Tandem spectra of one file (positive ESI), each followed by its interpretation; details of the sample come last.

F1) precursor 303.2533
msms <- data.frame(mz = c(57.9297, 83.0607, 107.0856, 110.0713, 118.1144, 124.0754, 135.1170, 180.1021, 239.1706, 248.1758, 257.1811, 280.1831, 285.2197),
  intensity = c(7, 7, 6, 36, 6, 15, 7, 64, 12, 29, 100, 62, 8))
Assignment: The ion is C17H35O4+. A better scan would help confirm this. Some main peaks are unassigned, so the spectrum may be mixed. Eluted at 180 s.

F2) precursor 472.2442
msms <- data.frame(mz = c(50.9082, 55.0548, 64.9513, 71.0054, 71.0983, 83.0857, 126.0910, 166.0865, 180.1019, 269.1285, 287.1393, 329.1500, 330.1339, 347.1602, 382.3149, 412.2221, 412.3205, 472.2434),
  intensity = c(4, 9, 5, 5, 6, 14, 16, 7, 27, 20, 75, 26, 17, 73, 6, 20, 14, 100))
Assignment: C25H34N3O6+; most likely C25H33N3O6 as [M+H]+. No structure assigned. Class: Tetrapyrroles and derivatives. (p = 0.88). Eluted at 246 s.
Peak assignments: 55.0548: C4H7+; 83.0857: C6H11+; 126.0910: C7H12NO+; 166.0865: C9H12NO2+; 180.1019: C10H14NO2+; 269.1285: C16H17N2O2+; 287.1393: C16H19N2O3+; 329.1500: C18H21N2O4+; 330.1339: C18H20NO5+; 347.1602: C18H23N2O5+; 412.2221: C23H30N3O4+ (loss of C2H4O2); 472.2434: C25H34N3O6+ precursor

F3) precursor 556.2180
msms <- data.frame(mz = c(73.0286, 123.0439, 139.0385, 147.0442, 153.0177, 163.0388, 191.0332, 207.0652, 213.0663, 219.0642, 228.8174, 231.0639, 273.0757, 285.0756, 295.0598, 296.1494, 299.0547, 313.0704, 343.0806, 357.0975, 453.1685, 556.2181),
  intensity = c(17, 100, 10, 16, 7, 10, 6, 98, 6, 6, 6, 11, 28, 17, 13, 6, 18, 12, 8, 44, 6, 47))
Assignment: Small ions: 139.0385 C7H7O3+, 123.0439 C7H7O2+, 73.0286 C3H5O2+. Eluted at 158 s.

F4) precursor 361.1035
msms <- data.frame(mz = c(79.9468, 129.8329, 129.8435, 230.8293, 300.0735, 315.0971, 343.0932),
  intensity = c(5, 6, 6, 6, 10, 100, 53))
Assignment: Mass differences fit H2O to 343.0932, CH2O2 to 315.0971. Candidate ion formulas, none certain: C17H17N2O7+ (score 0.75, explains 68%). If right, neutral C17H16N2O7, [M+H]+. Assuming C17H17N2O7+: fragments: 343.0932 C17H15N2O6+, 315.0971 C16H15N2O5+. Eluted at 182 s.

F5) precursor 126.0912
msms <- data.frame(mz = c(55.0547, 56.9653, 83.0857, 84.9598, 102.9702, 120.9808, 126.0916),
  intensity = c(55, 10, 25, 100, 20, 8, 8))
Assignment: The ion is C7H12NO+. Some main peaks are unassigned, so the spectrum may be mixed. Eluted at 231 s.

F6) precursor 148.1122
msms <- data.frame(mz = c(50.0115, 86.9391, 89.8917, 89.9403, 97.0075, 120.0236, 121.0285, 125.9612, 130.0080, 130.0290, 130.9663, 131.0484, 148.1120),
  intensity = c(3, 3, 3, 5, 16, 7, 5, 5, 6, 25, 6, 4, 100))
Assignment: Tentative composition C10H14N+. Another ion of the same compound would help confirm this. Eluted at 172 s.

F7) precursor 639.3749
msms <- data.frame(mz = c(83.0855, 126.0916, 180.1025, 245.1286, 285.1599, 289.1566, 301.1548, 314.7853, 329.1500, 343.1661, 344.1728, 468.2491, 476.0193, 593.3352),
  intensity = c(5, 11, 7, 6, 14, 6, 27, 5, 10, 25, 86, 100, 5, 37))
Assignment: Tentative composition C35H51N4O7+. Class: Tetrapyrroles and derivatives. (p = 0.77). Eluted at 242 s.
Peak assignments: 83.0855: C6H11+; 126.0916: C7H12NO+; 180.1025: C10H14NO2+; 245.1286: C14H17N2O2+; 285.1599: C17H21N2O2+; 301.1548: C17H21N2O3+; 329.1500: C18H21N2O4+; 343.1661: C19H23N2O4+; 344.1728: C19H24N2O4+•; 468.2491: C26H34N3O5+

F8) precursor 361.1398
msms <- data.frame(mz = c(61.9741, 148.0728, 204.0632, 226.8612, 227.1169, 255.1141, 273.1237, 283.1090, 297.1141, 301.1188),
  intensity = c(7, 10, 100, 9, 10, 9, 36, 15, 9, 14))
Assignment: C18H21N2O6+; most likely C18H20N2O6 as [M+H]+. No structure assigned. A better scan would help confirm this. (p = 0.86). Eluted at 204 s.
Peak assignments: 227.1169: C14H15N2O+; 273.1237: C15H17N2O3+ (loss of C3H4O3); 301.1188: C16H17N2O4+ (loss of C2H4O2)
Chance of each structure for C18H20N2O6 [M+H]+: CC1=C(CCC(=O)O)C(=Cc2[nH]c(C=O)c(C)c2CCC(=O)O)NC1=O (in silico) (0.07); Cc1c(-c2[nH]c(C=O)c(CCC(=O)O)c2C)[nH]c(C=O)c1CCC(=O)O (in silico) (0.03); Cc1c(C=O)[nH]c(-c2[nH]c(C=O)c(C)c2CCC(=O)O)c1CCC(=O)O (in silico) (0.03); something else (0.87)

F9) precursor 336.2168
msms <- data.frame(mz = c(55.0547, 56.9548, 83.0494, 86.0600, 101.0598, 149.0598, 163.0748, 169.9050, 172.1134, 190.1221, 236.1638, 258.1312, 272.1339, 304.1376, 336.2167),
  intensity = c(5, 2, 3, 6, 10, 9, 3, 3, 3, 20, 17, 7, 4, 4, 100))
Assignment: Tentative composition C19H30NO4+. (p = 0.76). Eluted at 215 s.
Peak assignments: 55.0547: C4H7+; 83.0494: C5H7O+; 86.0600: C4H8NO+; 101.0598: C5H9O2+; 149.0598: C9H9O2+; 163.0748: C10H11O2+; 190.1221: C12H16NO+; 236.1638: C14H22NO2+; 336.2167: C19H30NO4+ precursor

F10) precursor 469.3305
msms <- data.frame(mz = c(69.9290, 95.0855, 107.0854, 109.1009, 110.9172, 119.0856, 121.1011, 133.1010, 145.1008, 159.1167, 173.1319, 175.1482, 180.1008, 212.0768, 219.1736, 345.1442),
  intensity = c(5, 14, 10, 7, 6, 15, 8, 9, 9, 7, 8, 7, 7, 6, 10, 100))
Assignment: Tentative composition C30H45O4+. Some main peaks are unassigned, so the spectrum may be mixed. Eluted at 243 s.

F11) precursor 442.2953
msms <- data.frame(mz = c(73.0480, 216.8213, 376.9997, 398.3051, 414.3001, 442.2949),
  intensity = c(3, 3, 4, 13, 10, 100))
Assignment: Tentative composition C27H40NO4+. Class: Steroids and steroid derivatives. (p = 0.84). Eluted at 223 s.
Peak assignments: 398.3051: C26H40NO2+ (loss of CO2); 414.3001: C26H40NO3+ (loss of CO); 442.2949: C27H40NO4+ precursor
Chance of each structure for C27H39NO4 [M+H]+: CC(C)C1=CC2CC3(C=O)C4CCC(C)C4CC2(C2=NOC(CC(C)(C)C)C2)C13C(=O)O (0.22); CC(C)CCC1CC(C23CC4C(C)CCC4C4(C=O)CC2C=C(C(C)C)C43C(=O)O)=NO1 (0.05); something else (0.73)

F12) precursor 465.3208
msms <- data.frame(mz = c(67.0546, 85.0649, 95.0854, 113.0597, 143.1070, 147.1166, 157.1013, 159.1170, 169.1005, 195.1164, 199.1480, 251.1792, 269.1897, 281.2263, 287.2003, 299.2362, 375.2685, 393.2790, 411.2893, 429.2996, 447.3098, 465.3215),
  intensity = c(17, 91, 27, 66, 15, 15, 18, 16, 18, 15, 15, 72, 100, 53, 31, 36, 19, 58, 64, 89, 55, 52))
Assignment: C27H45O6+; most likely C27H44O6 as [M+H]+. No structure assigned. Class: Steroids and steroid derivatives. (p = 0.78). Eluted at 221 s.
Peak assignments: 67.0546: C5H7+; 85.0649: C5H9O+; 95.0854: C7H11+; 113.0597: C6H9O2+; 143.1070: C8H15O2+; 147.1166: C11H15+; 157.1013: C12H13+; 159.1170: C12H15+; 169.1005: C13H13+; 195.1164: C15H15+; 199.1480: C15H19+; 251.1792: C19H23+; 287.2003: C19H27O2+; 299.2362: C21H31O+; 375.2685: C27H35O+ (loss of H10O5); 393.2790: C27H37O2+ (loss of H8O4); 411.2893: C27H39O3+ (loss of 3 H2O); 429.2996: C27H41O4+ (loss of 2 H2O); 447.3098: C27H43O5+ (loss of H2O); 465.3215: C27H45O6+ precursor

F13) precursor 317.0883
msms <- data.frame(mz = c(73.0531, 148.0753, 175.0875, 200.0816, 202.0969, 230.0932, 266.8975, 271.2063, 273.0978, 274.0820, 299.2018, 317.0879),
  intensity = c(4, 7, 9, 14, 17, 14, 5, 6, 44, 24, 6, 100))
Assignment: C14H13N4O5+; most likely C14H12N4O5 as [M+H]+. No structure assigned. (p = 0.86). Eluted at 177 s.
Peak assignments: 148.0753: C9H10NO+; 175.0875: C10H11N2O+; 200.0816: C11H10N3O+; 202.0969: C11H12N3O+; 230.0932: C12H12N3O2+ (loss of C2HNO3); 273.0978: C13H13N4O3+ (loss of CO2); 274.0820: C13H12N3O4+ (loss of HNCO); 317.0879: C14H13N4O5+ precursor

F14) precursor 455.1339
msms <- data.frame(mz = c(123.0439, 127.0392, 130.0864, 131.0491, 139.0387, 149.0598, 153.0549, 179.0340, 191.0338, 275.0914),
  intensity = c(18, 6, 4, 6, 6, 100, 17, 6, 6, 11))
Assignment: Tentative composition C24H23O9+. (p = 0.50). Eluted at 188 s.
Peak assignments: 123.0439: C7H7O2+; 127.0392: C6H7O3+; 131.0491: C9H7O+; 139.0387: C7H7O3+; 149.0598: C9H9O2+; 153.0549: C8H9O3+; 179.0340: C9H7O4+; 191.0338: C10H7O4+; 275.0914: C15H15O5+

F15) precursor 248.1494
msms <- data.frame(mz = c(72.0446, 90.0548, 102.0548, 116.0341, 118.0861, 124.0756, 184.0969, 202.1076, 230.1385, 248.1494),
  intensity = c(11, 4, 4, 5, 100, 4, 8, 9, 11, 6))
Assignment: Likely CCOC(=O)CCNC(=O)C(O)C(C)(C)CO (C11H21NO5, [M+H]+). Class: Carboxylic acids and derivatives. (p = 0.74). Eluted at 154 s.
Peak assignments: 72.0446: C3H6NO+; 90.0548: C3H8NO2+; 102.0548: C4H8NO2+; 116.0341: C4H6NO3+; 118.0861: C5H12NO2+ from *NCCC(=O)OCC; 124.0756: C7H10NO+; 184.0969: C9H14NO3+ (loss of C2H8O2); 202.1076: C9H16NO4+ (loss of C2H6O); 230.1385: C11H20NO4+ (loss of H2O); 248.1494: C11H22NO5+ precursor
Chance of each structure for C11H21NO5 [M+H]+: CCOC(=O)CCNC(=O)C(O)C(C)(C)CO (0.74); something else (0.26)

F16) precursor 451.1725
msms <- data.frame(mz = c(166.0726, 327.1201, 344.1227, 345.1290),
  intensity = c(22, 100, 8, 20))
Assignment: Tentative composition C21H32KO8+. Another ion of the same compound would help confirm this. (p = 0.60). Eluted at 199 s.
Peak assignments: 327.1201: C14H24KO6+

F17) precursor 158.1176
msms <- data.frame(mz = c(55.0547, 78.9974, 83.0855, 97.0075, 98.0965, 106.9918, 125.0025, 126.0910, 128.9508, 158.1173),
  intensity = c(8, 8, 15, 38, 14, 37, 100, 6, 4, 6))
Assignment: The ion is C8H16NO2+. A better scan would help confirm this. Some main peaks are unassigned, so the spectrum may be mixed. Eluted at 164 s.

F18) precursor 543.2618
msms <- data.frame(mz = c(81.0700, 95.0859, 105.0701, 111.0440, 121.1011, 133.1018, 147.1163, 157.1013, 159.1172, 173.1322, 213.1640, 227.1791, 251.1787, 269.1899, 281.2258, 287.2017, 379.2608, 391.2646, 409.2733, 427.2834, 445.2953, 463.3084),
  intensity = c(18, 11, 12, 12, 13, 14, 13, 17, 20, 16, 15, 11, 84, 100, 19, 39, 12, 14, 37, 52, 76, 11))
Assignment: Tentative composition C27H43O9S+. Class: Steroids and steroid derivatives. (p = 0.56). Eluted at 243 s.
Peak assignments: 81.0700: C6H9+; 95.0859: C7H11+; 105.0701: C8H9+; 111.0440: C6H7O2+; 121.1011: C9H13+; 133.1018: C10H13+; 147.1163: C11H15+; 157.1013: C12H13+; 159.1172: C12H15+; 173.1322: C13H17+; 213.1640: C16H21+; 227.1791: C17H23+; 251.1787: C19H23+; 269.1899: C19H25O+; 281.2258: C21H29+; 445.2953: C27H41O5+ (loss of H2O4S)

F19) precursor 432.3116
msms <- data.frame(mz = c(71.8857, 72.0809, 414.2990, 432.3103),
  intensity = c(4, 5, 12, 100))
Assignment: Tentative composition C26H42NO4+. (p = 0.74). Eluted at 190 s.
Peak assignments: 72.0809: C4H10N+; 414.2990: C26H40NO3+ (loss of H2O); 432.3103: C26H42NO4+ precursor

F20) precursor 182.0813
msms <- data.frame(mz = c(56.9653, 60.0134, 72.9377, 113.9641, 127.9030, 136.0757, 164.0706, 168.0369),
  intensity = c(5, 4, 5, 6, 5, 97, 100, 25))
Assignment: C9H12NO3+; most likely C9H11NO3 as [M+H]+. No structure assigned. (p = 0.85). Eluted at 193 s.
Peak assignments: 136.0757: C8H10NO+ (loss of CH2O2); 164.0706: C9H10NO2+ (loss of H2O)
Chance of each structure for C9H11NO3 [M+H]+: Tyrosine, NC(Cc1ccc(O)cc1)C(=O)O (0.13); something else (0.87)

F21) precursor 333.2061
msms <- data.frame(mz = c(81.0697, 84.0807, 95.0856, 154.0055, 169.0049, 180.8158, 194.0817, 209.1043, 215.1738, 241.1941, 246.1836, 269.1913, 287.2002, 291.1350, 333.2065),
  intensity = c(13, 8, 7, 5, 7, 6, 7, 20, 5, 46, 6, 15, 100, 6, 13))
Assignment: C20H29O4+; most likely C20H28O4 as [M+H]+. No structure assigned. (p = 0.72). Eluted at 224 s.
Peak assignments: 81.0697: C6H9+; 95.0856: C7H11+; 241.1941: C18H25+ (loss of C2H4O4); 287.2002: C19H27O2+ (loss of CH2O2); 333.2065: C20H29O4+ precursor
Chance of each structure for C20H28O4 [M+H]+: Gibberellin A12, C=C1CC23CC1CCC2C1(C)CCCC(C)(C(=O)O)C1C3C(=O)O (0.10); something else (0.90)

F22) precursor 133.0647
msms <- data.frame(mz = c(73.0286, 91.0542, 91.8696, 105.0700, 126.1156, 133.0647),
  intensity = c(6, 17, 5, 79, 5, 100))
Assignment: The ion is C9H9O+. (p = 1.00). Eluted at 199 s.
Peak assignments: 91.0542: C7H7+ (loss of C2H2O); 105.0700: C8H9+ (loss of CO); 133.0647: C9H9O+ precursor
Chance of each structure: Hydrocinnamic acid, O=C(O)CCc1ccccc1 as [M+H-H2O]+ (0.30); bicyclo[3.2.2]nona-1(7),5,8-trien-2-one, O=C1CCc2ccc1cc2 as [M+H]+ (0.07); bicyclo[3.3.1]nona-1(8),5(9),6-trien-2-one, O=C1CCc2cccc1c2 as [M+H]+ (0.03); something else (0.60)

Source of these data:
Source given for the study: environmental samples
Acquired on: Q Exactive
Method: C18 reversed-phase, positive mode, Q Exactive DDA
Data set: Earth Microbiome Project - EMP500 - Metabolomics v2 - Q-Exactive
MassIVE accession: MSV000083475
